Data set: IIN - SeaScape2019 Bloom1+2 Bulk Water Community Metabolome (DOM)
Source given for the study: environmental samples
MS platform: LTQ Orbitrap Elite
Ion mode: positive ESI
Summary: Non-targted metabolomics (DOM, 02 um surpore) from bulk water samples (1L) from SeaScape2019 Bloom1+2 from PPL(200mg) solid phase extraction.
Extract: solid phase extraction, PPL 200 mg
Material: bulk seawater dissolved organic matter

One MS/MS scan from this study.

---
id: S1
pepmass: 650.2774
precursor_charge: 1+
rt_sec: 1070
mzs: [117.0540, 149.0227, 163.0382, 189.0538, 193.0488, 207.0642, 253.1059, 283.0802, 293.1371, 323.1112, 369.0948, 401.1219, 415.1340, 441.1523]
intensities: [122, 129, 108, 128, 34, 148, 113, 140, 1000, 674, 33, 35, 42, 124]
annotation: ["C5H9O3+", "C8H5O3+", "C9H7O3+", "C11H9O3+", null, "C11H11O4+", "C13H17O5+", "C13H15O7+", "C16H21O5+", "C16H19O7+", null, null, null, "C24H25O8+"]
Result: Ion C32H44NO13+, likely [M+NH4]+ of C32H40O13; structure open. A better scan would help confirm this.
